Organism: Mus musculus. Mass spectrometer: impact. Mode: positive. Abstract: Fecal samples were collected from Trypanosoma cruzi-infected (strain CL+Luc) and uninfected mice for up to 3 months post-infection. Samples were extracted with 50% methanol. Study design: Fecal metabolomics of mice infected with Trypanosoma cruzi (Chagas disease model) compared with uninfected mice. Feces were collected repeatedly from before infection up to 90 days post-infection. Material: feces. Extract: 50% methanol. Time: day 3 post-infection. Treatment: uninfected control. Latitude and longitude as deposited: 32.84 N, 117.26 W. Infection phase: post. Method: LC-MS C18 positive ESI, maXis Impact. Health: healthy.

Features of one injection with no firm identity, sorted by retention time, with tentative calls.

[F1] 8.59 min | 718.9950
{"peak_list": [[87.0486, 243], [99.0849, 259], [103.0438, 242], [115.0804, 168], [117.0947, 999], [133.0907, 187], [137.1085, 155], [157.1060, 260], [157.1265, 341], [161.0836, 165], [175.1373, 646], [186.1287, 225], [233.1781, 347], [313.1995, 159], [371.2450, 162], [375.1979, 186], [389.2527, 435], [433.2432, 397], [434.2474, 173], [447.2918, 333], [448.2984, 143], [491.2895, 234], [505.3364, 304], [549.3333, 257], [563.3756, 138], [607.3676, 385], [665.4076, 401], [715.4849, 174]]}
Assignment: Unknown.

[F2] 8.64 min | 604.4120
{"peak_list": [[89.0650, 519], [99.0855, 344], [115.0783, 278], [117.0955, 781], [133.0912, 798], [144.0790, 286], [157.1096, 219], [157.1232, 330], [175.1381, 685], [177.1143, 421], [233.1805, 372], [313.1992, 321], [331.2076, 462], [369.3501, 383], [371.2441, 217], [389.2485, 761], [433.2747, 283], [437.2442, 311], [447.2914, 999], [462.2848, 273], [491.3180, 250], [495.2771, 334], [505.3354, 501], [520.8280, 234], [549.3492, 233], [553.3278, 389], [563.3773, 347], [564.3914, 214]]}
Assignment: Best ion formula, uncertain: C28H62NO10S+. This spectrum alone may not be enough to confirm it.

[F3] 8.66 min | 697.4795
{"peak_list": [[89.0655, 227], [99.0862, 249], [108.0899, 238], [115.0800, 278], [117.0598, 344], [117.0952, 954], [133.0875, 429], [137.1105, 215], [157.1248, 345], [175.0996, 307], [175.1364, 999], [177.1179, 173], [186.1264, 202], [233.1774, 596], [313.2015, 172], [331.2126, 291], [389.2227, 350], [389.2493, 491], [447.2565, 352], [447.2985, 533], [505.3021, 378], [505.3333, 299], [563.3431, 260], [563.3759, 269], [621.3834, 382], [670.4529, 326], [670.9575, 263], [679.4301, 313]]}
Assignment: Not annotated.

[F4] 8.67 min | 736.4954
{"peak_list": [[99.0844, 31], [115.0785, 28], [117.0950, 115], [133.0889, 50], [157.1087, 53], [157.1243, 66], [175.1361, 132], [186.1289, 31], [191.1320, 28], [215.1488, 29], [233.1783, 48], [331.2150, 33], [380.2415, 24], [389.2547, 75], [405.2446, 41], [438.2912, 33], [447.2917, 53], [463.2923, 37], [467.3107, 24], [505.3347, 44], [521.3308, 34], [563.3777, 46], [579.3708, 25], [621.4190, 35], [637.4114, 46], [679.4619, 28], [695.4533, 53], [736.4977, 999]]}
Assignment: Unassigned.

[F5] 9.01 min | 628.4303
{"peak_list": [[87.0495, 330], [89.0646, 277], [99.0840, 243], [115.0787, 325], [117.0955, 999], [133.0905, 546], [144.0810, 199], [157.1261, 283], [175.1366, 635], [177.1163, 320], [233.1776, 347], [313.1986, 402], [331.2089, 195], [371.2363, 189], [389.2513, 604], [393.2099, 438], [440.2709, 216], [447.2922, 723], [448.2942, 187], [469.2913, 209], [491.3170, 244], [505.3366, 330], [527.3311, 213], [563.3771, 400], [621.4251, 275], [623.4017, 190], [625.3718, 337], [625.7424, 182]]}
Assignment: Likely siloxane background ion. A better scan would help confirm this.

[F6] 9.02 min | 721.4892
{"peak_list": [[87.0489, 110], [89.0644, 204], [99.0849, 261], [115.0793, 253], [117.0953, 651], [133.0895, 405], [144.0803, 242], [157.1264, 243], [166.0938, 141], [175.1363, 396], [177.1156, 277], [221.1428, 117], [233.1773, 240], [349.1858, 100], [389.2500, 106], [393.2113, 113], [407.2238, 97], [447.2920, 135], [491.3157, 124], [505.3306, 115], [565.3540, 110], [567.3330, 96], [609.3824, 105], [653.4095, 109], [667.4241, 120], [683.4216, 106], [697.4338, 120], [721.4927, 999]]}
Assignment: Best ion formula, uncertain: C39H70NaO10+. This spectrum alone may not be enough to confirm it. Much of the strong signal is not assigned to this ion.

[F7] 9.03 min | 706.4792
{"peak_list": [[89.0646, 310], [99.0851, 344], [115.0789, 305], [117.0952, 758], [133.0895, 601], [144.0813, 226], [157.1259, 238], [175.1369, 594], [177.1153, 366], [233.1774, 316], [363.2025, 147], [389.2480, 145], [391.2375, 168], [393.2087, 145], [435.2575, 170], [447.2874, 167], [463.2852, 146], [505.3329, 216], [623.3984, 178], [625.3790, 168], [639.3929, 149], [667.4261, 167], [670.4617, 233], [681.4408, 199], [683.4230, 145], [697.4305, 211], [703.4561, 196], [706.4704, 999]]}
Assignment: Losses from the precursor: 2 H2O to 670.4617.

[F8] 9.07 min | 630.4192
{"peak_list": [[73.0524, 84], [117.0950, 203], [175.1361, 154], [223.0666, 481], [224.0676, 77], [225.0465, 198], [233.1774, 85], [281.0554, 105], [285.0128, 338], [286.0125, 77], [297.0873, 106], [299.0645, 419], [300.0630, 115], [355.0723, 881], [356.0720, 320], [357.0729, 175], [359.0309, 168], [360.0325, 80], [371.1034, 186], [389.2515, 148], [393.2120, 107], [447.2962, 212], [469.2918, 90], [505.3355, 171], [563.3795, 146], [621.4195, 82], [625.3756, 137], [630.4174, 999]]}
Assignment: Likely siloxane background ion.
